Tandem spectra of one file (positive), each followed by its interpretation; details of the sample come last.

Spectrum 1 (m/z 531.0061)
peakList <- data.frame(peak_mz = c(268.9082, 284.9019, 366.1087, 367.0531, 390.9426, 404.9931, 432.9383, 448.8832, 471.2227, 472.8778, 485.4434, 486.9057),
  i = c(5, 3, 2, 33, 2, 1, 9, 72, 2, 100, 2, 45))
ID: Likely inorganic or metal-containing ion. (p = 0.65). Observed at 164 s.

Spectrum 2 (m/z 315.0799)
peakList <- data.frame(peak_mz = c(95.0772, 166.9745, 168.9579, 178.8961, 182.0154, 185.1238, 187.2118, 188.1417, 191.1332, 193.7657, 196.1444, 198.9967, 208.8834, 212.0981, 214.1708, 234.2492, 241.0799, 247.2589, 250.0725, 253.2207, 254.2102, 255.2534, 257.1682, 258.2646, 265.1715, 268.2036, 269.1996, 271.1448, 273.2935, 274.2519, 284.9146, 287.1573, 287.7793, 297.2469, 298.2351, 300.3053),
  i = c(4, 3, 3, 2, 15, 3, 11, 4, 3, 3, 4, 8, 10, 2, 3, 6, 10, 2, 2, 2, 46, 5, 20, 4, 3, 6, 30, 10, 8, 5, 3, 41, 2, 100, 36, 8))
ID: Tentative composition C10H16N2NaO8+. This ion alone may not settle the call. Some main peaks are unassigned, so the spectrum may be mixed. Observed at 139 s.

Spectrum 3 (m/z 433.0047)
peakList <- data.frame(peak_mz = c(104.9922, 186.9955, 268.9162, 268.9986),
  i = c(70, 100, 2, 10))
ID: Probably not a sample metabolite as such: salt cluster ion, C10H15O10Na6+. (p = 0.87). Observed at 161 s.

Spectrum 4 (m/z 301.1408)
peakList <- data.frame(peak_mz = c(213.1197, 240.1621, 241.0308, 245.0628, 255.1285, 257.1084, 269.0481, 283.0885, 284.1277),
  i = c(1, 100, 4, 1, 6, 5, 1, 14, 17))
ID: Tentative composition C16H22NaO4+. A better scan would help confirm this. Some main peaks are unassigned, so the spectrum may be mixed. Observed at 152 s.

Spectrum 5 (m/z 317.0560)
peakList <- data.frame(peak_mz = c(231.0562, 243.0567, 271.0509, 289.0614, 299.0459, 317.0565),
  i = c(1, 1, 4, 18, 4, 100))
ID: Neutral losses: H2O to 299.0459, CO to 289.0614, CH2O2 to 271.0509. Tentative formulas, best first: C13H14N2NaO4S+ 0.32. Observed at 131 s.

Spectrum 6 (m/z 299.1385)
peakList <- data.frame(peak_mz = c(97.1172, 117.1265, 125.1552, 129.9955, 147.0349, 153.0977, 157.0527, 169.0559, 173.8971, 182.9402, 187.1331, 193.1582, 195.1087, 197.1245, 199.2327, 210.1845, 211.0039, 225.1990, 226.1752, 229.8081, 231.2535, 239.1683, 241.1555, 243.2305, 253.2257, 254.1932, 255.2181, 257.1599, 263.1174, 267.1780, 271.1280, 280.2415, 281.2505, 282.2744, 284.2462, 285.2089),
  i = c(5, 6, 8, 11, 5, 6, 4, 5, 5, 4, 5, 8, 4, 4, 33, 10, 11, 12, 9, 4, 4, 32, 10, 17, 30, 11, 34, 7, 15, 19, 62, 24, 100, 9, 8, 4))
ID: Tentative composition C17H19N2O3+. A better scan would help confirm this. Some main peaks are unassigned, so the spectrum may be mixed. Observed at 143 s.

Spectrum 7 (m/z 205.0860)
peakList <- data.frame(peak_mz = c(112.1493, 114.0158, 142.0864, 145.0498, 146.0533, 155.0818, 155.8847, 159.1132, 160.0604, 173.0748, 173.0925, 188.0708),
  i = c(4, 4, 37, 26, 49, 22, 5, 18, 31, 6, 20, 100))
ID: Tentative composition C12H13O3+. A better scan would help confirm this. Observed at 147 s.

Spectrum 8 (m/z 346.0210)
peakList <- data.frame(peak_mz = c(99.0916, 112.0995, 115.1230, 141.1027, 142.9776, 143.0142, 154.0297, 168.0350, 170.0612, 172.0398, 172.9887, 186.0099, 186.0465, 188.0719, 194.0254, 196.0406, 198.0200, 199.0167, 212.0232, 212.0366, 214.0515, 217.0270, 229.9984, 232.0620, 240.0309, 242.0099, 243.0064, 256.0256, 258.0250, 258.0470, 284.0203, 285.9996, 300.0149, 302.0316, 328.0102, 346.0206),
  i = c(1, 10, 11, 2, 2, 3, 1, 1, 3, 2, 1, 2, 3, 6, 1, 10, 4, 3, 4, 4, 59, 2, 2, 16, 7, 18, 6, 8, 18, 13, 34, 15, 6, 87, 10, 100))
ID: Neutral losses: H2O to 328.0102, CO2 to 302.0316, C2H4O2 to 285.9996. By mass alone: 115.1230 C6H15N2+. Observed at 131 s.

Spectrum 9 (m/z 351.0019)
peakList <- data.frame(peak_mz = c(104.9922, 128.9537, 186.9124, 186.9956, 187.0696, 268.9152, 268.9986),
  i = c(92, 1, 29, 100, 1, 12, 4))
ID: Probably not a sample metabolite as such: salt cluster ion, C8H12O8Na5+. (p = 0.97). Observed at 158 s.

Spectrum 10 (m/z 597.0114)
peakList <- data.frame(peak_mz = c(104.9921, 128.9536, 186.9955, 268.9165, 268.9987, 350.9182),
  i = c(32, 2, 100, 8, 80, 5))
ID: Probably not a sample metabolite as such: salt cluster ion, C14H21O14Na8+. (p = 0.94). Observed at 162 s.

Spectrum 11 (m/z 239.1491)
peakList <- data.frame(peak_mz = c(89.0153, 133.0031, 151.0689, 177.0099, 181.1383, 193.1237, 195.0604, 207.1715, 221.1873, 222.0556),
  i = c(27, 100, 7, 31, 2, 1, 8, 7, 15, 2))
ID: The ion is C10H23O6+. A better scan would help confirm this. Some main peaks are unassigned, so the spectrum may be mixed. Observed at 154 s.

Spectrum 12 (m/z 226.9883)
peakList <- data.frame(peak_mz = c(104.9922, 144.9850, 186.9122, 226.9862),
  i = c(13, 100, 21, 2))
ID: Probably not a sample metabolite as such: salt cluster ion, C4H7O5Na4+. (p = 0.97). Observed at 159 s.

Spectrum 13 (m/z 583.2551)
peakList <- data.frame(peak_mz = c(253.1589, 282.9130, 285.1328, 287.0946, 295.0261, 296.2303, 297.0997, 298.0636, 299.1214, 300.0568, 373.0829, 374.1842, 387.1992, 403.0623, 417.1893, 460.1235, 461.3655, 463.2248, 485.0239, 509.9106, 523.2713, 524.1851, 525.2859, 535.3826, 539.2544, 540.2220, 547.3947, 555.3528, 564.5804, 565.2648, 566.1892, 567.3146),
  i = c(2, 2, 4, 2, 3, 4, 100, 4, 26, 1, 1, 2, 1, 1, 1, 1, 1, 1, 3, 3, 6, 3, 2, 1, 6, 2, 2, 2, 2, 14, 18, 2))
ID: Tentative composition C33H35N4O6+. (p = 0.66). Observed at 149 s.
Annotated peaks: 297.0997 C17H15NO4+•

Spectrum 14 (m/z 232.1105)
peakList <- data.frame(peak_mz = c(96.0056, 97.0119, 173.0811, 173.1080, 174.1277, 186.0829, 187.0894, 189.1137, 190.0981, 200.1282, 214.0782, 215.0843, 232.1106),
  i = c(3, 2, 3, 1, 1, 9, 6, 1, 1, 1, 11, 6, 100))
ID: Neutral losses: NH3 to 215.0843, CH3NO to 187.0894. By mass alone: 173.1080 C11H13N2+. Observed at 154 s.

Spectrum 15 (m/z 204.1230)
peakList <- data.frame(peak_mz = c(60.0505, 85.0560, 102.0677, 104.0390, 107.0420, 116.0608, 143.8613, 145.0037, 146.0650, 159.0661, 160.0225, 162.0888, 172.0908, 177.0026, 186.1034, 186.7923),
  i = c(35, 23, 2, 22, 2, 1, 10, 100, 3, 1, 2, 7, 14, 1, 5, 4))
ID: The ion is C9H18NO4+. A better scan would help confirm this. Some main peaks are unassigned, so the spectrum may be mixed. Observed at 150 s.

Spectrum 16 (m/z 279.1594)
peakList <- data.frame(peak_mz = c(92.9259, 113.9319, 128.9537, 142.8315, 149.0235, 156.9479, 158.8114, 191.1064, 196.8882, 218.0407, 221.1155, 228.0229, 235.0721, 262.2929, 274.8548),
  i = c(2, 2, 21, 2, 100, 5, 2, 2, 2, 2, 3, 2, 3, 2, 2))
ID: Likely formula C16H22O4 ([M+H]+, ion C16H23O4+). Likely class: Benzene and substituted derivatives. A better scan would help confirm this. (p = 0.88). Observed at 157 s.
Annotated peaks: 149.0235 C8H5O3+
Candidates for C16H22O4 [M+H]+, with the chance of each: Dibutyl phthalate, CCCCOC(=O)c1ccccc1C(=O)OCCCC: 29%; Diisobutyl phthalate, CC(C)COC(=O)c1ccccc1C(=O)OCC(C)C: 9%; MEHP, CCCCC(CC)COC(=O)c1ccccc1C(=O)O: 6%; Octyl hydrogen phthalate, CCCCCCCCOC(=O)c1ccccc1C(=O)O: 4%; not listed: 52%

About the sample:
Organism or sample type: Homo sapiens
MS platform: LTQ Velos ETD
Sample: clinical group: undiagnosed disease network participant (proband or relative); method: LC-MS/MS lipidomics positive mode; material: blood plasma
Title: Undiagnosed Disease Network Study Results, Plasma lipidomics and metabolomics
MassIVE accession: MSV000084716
